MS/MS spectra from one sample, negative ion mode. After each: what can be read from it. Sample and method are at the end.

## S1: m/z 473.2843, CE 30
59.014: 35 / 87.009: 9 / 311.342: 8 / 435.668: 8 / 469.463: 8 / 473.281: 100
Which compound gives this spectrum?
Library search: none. No formula scored well. The spectrum may be mixed. Elutes at 13.1 min.

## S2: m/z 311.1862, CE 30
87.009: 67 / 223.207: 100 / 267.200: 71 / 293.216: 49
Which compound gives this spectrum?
Ion C17H27O5-, likely [M-H]- of C17H28O5; structure open. Confidence 0.87. The spectrum may be mixed. Elutes at 13.1 min.
Possible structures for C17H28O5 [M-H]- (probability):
- 0.48 COC(C)(C)CCCC(C)CC=C(C(=O)O)C(C)=CC(=O)O
- 0.05 5-oxo-2-(1-oxododecan-2-yl)oxolane-2-carboxylic acid, CCCCCCCCCCC(C=O)C1(C(=O)O)CCC(=O)O1
- 0.47 not listed
Peak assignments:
- 87.009: C3H3O3-
- 223.207: C15H27O- (C2O4 lost)

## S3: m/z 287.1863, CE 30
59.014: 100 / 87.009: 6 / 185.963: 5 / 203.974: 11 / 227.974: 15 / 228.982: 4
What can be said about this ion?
Ion formula probably C15H27O5-. This ion alone may not settle the call. Confidence 0.79. The spectrum may be mixed. Elutes at 13.1 min.
Peak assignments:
- 59.014: C2H3O2-
- 87.009: C3H3O3-

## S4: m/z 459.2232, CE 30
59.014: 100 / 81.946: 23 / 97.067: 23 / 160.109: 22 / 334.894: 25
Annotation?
Ion formula probably C22H35O10-. Confidence 0.72. The spectrum may be mixed. Elutes at 13.1 min.
Peak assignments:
- 59.014: C2H3O2-

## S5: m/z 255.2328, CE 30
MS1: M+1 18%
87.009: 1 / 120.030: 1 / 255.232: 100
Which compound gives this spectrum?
Ion formula probably C16H31O2-. A better scan would help confirm this. Elutes at 13.1 min.

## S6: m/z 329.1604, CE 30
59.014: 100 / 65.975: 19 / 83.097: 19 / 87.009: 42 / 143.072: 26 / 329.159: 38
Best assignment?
Ion formula probably C16H25O7-. A better scan would help confirm this. Confidence 0.83. The spectrum may be mixed. Elutes at 13.1 min.
Peak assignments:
- 59.014: C2H3O2-
- 87.009: C3H3O3-
- 143.072: C7H11O3-
- 329.159: C16H25O7- (precursor)

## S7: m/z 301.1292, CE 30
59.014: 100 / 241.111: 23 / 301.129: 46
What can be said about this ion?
Composition C14H21O7-; not identified further. A better scan would help confirm this. Confidence 0.93. The spectrum may be mixed. Elutes at 13.1 min.
Peak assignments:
- 59.014: C2H3O2-
- 301.129: C14H21O7- (precursor)

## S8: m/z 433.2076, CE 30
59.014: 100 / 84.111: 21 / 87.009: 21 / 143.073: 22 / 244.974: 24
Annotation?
Composition C20H33O10-; not identified further. A better scan would help confirm this. Confidence 0.92. The spectrum may be mixed. Elutes at 13.1 min.
Peak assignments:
- 59.014: C2H3O2-
- 87.009: C3H3O3-

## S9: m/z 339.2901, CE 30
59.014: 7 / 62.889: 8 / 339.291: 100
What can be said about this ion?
Composition C21H39O3-; not identified further. A better scan would help confirm this. The spectrum may be mixed. Elutes at 13.1 min.

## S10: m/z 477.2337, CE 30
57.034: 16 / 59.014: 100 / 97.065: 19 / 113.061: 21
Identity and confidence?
Ion formula probably C22H37O11-. Confidence 0.68. The spectrum may be mixed. Elutes at 13.1 min.
Peak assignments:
- 57.034: C3H5O-
- 59.014: C2H3O2-
- 97.065: C6H9O-
- 113.061: C6H9O2-

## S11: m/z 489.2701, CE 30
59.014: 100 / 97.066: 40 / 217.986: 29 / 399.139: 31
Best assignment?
Ion formula probably C24H41O10-. A better scan would help confirm this. Confidence 0.83. The spectrum may be mixed. Elutes at 13.1 min.
Peak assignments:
- 59.014: C2H3O2-
- 97.066: C6H9O-

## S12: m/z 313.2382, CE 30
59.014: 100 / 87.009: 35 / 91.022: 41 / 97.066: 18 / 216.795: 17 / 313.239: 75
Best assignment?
Ion formula probably C18H33O4-. Confidence 0.57. The spectrum may be mixed. Elutes at 13.1 min.
Peak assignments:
- 59.014: C2H3O2-
- 87.009: C3H3O3-
- 97.066: C6H9O-
- 313.239: C18H33O4- (precursor)

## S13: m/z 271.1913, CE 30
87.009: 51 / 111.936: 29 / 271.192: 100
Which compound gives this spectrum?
Composition C15H27O4-; not identified further. A better scan would help confirm this. Confidence 0.97. The spectrum may be mixed. Elutes at 13.1 min.
Peak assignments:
- 87.009: C3H3O3-
- 271.192: C15H27O4- (precursor)

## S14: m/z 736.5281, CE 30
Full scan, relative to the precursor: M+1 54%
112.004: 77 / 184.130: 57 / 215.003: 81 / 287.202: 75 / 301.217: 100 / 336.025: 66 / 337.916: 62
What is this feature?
Tentatively the lipid PC O-34:5 (C42H76NO7P, [M-H]-). Elutes at 13.1 min.

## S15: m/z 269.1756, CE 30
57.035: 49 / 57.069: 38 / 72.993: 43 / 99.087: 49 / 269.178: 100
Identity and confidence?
Composition C15H25O4-; not identified further. Confidence 0.92. The spectrum may be mixed. Elutes at 13.1 min.
Peak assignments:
- 57.035: C3H5O-
- 72.993: C2HO3-
- 269.178: C15H25O4- (precursor)

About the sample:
Acquired on: Thermo Orbitrap ID-X Tribrid
Method: negative mode lipidomics, C18
Run type: pooled QC
Run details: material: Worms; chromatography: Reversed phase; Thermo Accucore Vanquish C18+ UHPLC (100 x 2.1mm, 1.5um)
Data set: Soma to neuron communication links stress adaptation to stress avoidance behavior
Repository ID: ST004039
